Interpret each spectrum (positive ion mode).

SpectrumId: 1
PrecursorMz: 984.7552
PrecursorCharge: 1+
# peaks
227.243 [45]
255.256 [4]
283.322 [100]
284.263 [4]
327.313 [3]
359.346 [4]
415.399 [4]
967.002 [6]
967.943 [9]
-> Ion formula probably C52H106NO15+. This scan alone may not settle the call. Eluted at 48.9 min.

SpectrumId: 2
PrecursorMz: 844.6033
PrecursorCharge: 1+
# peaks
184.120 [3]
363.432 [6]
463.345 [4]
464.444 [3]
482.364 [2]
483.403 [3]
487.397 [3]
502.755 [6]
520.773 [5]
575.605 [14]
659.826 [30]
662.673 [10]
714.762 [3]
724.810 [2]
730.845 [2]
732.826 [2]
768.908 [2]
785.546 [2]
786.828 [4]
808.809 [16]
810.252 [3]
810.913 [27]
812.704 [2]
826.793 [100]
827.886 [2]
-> Ion formula probably C46H87NO10P+. This scan alone may not settle the call. Much of the strong signal is not assigned to this ion. Eluted at 47.0 min.

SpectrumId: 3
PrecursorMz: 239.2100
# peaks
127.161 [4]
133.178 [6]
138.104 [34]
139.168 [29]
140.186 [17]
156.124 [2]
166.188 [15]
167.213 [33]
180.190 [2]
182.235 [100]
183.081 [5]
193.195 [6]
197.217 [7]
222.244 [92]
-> Ion formula C14H27N2O+; adduct and structure open. This scan alone may not settle the call. Much of the strong signal is not assigned to this ion. Eluted at 47.8 min.

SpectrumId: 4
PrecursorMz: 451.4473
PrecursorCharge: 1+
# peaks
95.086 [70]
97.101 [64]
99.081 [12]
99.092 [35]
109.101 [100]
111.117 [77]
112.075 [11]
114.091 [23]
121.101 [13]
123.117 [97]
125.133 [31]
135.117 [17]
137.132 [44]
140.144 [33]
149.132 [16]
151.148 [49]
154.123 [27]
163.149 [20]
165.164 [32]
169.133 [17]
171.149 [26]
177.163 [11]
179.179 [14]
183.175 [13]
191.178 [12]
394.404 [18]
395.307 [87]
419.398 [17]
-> Low-mass fragments fit 165.164 C12H21+, 163.149 C12H19+, 151.148 C11H19+, 149.132 C11H17+, 140.144 C9H18N+, 137.132 C10H17+, 135.117 C10H15+, 125.133 C9H17+, 123.117 C9H15+, 121.101 C9H13+, 111.117 C8H15+, 109.101 C8H13+, 99.092 C5H11N2+, 97.101 C7H13+, 95.086 C7H11+. Eluted at 47.0 min.

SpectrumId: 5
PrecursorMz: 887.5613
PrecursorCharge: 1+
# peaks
106.949 [6]
176.970 [6]
182.954 [5]
191.233 [6]
217.880 [5]
227.200 [39] = C14H27O2+
260.029 [8]
266.735 [6]
345.280 [17] = C23H37O2+
432.438 [6]
442.653 [6]
486.973 [6]
491.819 [6]
568.881 [6]
571.508 [15] = C38H67O3+
627.535 [100] = C41H71O4+
645.539 [9] = C41H74O3P+
707.594 [7]
828.547 [10] = C45H81O11P+•
854.527 [6]
-> Likely formula C47H83O13P ([M+H]+, ion C47H84O13P+). Eluted at 49.5 min.

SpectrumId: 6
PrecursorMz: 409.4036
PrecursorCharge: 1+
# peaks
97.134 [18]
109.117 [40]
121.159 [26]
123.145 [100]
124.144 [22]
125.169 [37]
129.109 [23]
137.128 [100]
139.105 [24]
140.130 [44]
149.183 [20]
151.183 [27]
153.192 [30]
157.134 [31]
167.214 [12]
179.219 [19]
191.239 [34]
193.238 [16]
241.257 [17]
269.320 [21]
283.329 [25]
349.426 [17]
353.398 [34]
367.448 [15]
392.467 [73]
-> Ion formula C27H53O2+; adduct and structure open. This scan alone may not settle the call. Much of the strong signal is not assigned to this ion. Eluted at 47.3 min.

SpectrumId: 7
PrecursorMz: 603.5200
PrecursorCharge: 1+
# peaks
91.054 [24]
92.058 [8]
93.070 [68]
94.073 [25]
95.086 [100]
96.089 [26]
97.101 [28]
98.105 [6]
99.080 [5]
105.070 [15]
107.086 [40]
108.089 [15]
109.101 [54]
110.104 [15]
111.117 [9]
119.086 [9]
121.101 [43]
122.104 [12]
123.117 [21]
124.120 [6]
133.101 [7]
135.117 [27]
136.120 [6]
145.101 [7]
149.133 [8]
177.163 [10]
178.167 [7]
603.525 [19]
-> Low-mass fragments fit 149.133 C11H17+, 145.101 C11H13+, 135.117 C10H15+, 133.101 C10H13+, 123.117 C9H15+, 121.101 C9H13+, 119.086 C9H11+, 111.117 C8H15+, 109.101 C8H13+, 107.086 C8H11+, 105.070 C8H9+, 97.101 C7H13+, 95.086 C7H11+, 93.070 C7H9+, 91.054 C7H7+. Commonly read as 91.054 (benzyl or tropylium), though other structures fit. Tentative formulas, best first: C35H71O7+ (76% of fragment height). Eluted at 49.0 min.

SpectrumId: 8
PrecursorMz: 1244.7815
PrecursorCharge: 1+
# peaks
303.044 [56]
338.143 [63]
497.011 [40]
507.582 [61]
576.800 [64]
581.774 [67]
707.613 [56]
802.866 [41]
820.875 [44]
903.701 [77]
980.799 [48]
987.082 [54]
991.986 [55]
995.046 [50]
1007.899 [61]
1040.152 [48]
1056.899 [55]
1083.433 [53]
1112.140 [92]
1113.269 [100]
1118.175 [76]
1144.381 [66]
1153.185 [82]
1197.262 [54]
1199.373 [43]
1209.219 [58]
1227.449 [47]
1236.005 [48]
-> Ion formula probably C60H114N3O23+. Another ion of the same compound would help confirm this. Much of the strong signal is not assigned to this ion. Eluted at 48.8 min.

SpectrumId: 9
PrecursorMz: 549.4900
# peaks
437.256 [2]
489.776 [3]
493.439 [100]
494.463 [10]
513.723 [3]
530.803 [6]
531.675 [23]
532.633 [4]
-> Ion formula probably C35H65O4+. This scan alone may not settle the call. Eluted at 47.6 min.

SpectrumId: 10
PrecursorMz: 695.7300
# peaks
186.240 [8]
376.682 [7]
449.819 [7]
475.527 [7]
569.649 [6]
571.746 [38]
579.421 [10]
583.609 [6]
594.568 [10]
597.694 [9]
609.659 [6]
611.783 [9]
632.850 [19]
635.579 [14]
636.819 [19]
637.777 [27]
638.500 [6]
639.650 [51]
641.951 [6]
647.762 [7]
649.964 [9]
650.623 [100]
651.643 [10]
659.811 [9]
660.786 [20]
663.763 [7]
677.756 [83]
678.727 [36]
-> Likely inorganic or metal-containing ion. Eluted at 49.6 min.

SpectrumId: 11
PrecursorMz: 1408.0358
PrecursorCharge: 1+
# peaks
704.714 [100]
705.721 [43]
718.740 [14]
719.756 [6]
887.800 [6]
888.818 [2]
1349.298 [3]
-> Ion formula probably C76H149N2O16P2+. Another ion of the same compound would help confirm this. Much of the strong signal is not assigned to this ion. Eluted at 48.1 min.

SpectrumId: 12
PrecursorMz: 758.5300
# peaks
165.128 [3]
184.073 [100] = C5H15NO4P+
207.998 [3]
299.062 [4]
341.305 [3]
521.420 [12] = C32H57O5+
617.514 [24] = C39H69O5+ (loss of C2H8NO4P)
641.413 [2]
700.490 [3]
-> Ion formula probably C41H77NO9P+. Eluted at 47.2 min.

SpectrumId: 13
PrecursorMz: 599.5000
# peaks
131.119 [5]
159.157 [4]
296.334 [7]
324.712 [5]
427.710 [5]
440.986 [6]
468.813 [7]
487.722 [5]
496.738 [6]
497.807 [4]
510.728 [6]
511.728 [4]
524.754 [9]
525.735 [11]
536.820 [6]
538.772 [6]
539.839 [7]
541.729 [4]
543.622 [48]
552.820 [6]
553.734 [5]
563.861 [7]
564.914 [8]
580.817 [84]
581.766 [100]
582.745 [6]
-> Likely inorganic or metal-containing ion. Eluted at 47.7 min.

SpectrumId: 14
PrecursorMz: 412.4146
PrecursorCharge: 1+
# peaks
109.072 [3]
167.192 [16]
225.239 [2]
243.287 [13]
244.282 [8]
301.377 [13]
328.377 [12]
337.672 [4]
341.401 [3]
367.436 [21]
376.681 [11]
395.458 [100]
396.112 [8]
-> Ion formula C26H54NO2+; adduct and structure open. This scan alone may not settle the call. Much of the strong signal is not assigned to this ion. Eluted at 49.1 min.

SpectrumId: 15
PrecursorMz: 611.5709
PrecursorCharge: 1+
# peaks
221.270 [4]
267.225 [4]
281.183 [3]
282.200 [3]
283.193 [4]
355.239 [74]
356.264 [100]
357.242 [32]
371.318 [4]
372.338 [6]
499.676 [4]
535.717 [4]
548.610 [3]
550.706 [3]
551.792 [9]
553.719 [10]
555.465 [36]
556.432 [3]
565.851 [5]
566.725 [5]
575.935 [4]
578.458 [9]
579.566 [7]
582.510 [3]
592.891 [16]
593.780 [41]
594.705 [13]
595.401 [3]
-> Likely siloxane background ion. This scan alone may not settle the call. Eluted at 48.0 min.

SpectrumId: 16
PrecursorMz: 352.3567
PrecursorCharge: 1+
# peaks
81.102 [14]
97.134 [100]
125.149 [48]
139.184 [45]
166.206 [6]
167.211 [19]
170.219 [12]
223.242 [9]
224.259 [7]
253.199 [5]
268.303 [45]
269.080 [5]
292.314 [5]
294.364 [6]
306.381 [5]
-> Ion formula probably C23H46NO+. This scan alone may not settle the call. Much of the strong signal is not assigned to this ion. Eluted at 48.0 min.

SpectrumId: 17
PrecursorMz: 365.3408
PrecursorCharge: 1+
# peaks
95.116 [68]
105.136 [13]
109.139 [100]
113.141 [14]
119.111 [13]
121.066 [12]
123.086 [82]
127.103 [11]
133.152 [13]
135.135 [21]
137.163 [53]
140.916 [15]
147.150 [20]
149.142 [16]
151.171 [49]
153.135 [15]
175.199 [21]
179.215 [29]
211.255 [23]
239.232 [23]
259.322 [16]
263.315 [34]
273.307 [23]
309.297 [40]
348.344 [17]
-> Ion formula C24H45O2+; adduct and structure open. This scan alone may not settle the call. Much of the strong signal is not assigned to this ion. Eluted at 49.8 min.

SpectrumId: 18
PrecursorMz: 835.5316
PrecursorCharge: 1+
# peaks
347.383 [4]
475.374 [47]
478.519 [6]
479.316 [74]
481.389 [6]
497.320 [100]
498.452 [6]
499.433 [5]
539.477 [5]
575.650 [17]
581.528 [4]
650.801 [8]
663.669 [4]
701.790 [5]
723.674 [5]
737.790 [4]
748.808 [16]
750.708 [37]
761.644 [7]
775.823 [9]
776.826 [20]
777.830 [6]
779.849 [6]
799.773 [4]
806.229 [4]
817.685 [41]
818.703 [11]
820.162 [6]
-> Ion formula probably C48H76NaO10+. This scan alone may not settle the call. Eluted at 46.8 min.

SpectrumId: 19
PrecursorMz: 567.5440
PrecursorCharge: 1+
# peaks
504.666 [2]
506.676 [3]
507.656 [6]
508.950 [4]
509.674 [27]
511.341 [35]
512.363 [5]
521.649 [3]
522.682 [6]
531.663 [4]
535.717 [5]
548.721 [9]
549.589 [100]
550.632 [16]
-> Likely inorganic or metal-containing ion. Eluted at 47.8 min.

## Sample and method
Organism: Homo sapiens
Instrument: LTQ Orbitrap Velos
Time: 12 h
Method: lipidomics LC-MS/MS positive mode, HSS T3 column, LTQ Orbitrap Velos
Material: primary human airway epithelial cells
Treatment: icMERS-CoV infection
Title: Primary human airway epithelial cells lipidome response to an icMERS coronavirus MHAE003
